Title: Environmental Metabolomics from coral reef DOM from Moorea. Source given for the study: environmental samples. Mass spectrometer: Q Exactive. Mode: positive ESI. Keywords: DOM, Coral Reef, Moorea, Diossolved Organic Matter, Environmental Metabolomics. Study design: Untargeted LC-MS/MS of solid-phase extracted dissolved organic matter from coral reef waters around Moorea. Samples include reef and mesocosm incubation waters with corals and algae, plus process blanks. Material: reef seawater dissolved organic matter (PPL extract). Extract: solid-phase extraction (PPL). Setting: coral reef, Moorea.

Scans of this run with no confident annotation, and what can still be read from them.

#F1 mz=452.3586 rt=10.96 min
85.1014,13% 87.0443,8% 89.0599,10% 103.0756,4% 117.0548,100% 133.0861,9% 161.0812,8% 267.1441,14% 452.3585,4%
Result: By mass alone: 161.0812 C7H13O4+, 133.0861 C6H13O3+, 117.0548 C5H9O3+, 89.0599 C4H9O2+, 87.0443 C4H7O2+, 85.1014 C6H13+.

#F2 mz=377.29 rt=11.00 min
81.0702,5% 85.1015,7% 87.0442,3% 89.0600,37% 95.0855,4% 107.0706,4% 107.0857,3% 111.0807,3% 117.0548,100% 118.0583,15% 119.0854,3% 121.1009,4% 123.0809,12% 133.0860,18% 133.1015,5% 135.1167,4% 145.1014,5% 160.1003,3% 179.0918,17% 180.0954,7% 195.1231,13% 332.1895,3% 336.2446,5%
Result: By mass alone: 145.1014 C11H13+, 133.0860 C6H13O3+, 123.0809 C8H11O+, 117.0548 C5H9O3+, 89.0600 C4H9O2+, 85.1015 C6H13+.

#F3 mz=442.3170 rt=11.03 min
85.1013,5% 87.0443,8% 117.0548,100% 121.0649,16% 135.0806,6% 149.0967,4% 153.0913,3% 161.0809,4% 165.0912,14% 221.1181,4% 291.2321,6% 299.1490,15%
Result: By mass alone: 135.0806 C9H11O+, 121.0649 C8H9O+, 117.0548 C5H9O3+, 87.0443 C4H7O2+, 85.1013 C6H13+.

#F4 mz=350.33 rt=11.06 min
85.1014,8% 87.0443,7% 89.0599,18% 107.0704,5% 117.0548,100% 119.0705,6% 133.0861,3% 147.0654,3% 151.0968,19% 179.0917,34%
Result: By mass alone: 119.0705 C5H11O3+, 117.0548 C5H9O3+, 107.0704 C4H11O3+, 89.0599 C4H9O2+, 87.0443 C4H7O2+, 85.1014 C6H13+.

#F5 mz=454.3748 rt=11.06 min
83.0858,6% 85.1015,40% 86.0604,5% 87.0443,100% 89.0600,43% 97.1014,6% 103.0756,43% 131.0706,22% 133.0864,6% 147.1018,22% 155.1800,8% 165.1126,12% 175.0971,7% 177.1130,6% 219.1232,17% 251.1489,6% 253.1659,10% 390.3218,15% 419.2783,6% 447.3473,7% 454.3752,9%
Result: By mass alone: 165.1126 C7H17O4+, 155.1800 C11H23+, 147.1018 C7H15O3+, 133.0864 C6H13O3+, 131.0706 C6H11O3+, 103.0756 C5H11O2+, 97.1014 C7H13+, 89.0600 C4H9O2+, 87.0443 C4H7O2+, 86.0604 C4H8NO+, 85.1015 C6H13+, 83.0858 C6H11+.

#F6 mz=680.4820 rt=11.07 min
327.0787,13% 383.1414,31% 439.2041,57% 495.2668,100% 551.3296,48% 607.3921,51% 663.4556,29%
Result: Not annotated.

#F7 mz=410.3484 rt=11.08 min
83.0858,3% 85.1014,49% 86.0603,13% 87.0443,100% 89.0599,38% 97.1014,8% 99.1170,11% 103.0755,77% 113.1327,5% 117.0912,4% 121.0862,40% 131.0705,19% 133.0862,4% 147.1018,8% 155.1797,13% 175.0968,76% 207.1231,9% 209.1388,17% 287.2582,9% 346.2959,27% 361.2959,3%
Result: By mass alone: 155.1797 C11H23+, 147.1018 C7H15O3+, 131.0705 C6H11O3+, 121.0862 C5H13O3+, 103.0755 C5H11O2+, 99.1170 C7H15+, 97.1014 C7H13+, 89.0599 C4H9O2+, 87.0443 C4H7O2+, 86.0603 C4H8NO+, 85.1014 C6H13+.

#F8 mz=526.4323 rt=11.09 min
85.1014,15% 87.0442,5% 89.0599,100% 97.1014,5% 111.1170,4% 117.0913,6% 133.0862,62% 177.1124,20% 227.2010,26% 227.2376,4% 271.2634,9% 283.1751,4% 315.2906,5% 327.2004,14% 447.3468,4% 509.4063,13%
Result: By mass alone: 133.0862 C6H13O3+, 117.0913 C6H13O2+, 89.0599 C4H9O2+, 85.1014 C6H13+.
